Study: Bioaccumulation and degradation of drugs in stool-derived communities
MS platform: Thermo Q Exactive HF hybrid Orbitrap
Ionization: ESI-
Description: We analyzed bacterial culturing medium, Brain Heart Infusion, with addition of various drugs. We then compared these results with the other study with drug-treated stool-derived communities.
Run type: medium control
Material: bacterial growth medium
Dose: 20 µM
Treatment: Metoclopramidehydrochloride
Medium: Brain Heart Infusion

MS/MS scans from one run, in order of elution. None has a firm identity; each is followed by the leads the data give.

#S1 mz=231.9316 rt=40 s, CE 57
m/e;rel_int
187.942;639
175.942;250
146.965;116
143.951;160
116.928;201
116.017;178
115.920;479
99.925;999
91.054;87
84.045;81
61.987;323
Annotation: Reads as inorganic or metal-containing ion.

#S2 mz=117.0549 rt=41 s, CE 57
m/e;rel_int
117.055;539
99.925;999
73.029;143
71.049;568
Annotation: Neutral losses: CH2O2 to 71.049. Assigned ions: 73.029 C3H5O2-, 71.049 C4H7O-. Composition C5H9O3-; not identified further.

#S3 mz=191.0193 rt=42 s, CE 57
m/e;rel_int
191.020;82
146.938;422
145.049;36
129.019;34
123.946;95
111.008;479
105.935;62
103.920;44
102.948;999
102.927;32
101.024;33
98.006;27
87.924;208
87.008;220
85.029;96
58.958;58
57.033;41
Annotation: Fragments: 111.008 C5H3O3-, 87.008 C3H3O3-. Composition C6H7O7-; not identified further. Much of the strong signal is not assigned to this ion. The spectrum may be mixed.

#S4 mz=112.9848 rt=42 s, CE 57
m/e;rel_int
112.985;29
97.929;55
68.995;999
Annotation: Neutral losses: CO2 to 68.995. Likely Trifluoroacetic acid, O=C(O)C(F)(F)F (C2HF3O2, [M-H]-).
Candidates for C2HF3O2 [M-H]-, with the chance of each: 0.82 Trifluoroacetic acid, O=C(O)C(F)(F)F | 0.18 something else

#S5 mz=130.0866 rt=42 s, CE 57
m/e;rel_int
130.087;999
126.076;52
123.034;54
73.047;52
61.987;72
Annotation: Ion formula probably C6H12NO2-.

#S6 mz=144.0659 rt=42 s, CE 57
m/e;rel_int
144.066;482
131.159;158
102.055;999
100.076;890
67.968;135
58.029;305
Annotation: Neutral losses: C2H2O to 102.055, CO2 to 100.076. Assigned ions: 102.055 C4H8NO2-, 100.076 C5H10NO-, 58.029 C2H4NO-. Likely 4-acetamidobutanoate, CC(=O)NCCCC(=O)O (C6H11NO3, [M-H]-).
Candidates for C6H11NO3 [M-H]-, with the chance of each: 0.87 4-acetamidobutanoate, CC(=O)NCCCC(=O)O | 0.13 something else

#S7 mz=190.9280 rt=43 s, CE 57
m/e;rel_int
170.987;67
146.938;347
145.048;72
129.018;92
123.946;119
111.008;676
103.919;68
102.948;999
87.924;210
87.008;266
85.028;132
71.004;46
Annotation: Reads as inorganic or metal-containing ion.

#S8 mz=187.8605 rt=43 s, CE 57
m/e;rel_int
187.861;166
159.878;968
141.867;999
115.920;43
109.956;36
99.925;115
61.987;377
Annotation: Reads as inorganic or metal-containing ion.

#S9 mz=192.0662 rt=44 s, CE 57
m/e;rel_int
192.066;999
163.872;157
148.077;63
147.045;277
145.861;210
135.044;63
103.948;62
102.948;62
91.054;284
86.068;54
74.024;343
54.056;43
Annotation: Neutral losses: CH3NO to 147.045. Assigned ions: 148.077 C9H10NO-, 147.045 C9H7O2-, 91.054 C7H7-, 74.024 C2H4NO2-. Likely N-Formyl-phenylalanine, O=CNC(Cc1ccccc1)C(=O)O (C10H11NO3, [M-H]-).
Candidates for C10H11NO3 [M-H]-, with the chance of each: 0.76 N-Formyl-phenylalanine, O=CNC(Cc1ccccc1)C(=O)O | 0.24 something else

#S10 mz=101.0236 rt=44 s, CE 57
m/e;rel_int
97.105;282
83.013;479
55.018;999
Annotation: Neutral losses: H2O to 83.013, CH2O2 to 55.018. Ion formula probably C4H5O3-.

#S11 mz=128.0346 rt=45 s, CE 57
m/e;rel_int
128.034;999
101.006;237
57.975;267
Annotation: Ion formula probably C5H6NO3-. A better scan would help confirm this.

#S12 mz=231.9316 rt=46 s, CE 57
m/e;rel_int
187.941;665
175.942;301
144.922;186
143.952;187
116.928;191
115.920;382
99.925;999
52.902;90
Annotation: Reads as inorganic or metal-containing ion.

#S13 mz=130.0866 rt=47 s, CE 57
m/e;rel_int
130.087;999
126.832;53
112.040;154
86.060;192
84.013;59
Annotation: Composition C6H12NO2-; not identified further. A better scan would help confirm this. The spectrum may be mixed.

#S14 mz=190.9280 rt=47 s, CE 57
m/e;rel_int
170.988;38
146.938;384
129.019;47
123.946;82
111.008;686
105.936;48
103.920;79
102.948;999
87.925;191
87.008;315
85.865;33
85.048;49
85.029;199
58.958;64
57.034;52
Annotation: Reads as inorganic or metal-containing ion. The spectrum may be mixed.

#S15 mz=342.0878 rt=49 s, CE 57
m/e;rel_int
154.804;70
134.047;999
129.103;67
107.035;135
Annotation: Ion formula probably C12H16N5O5S-.
Candidates for C11H15N5O3S [M+HCOO]-, with the chance of each: 0.30 5'-methylthioadenosine, CSCC1OC(n2cnc3c(N)ncnc32)C(O)C1O | 0.70 something else
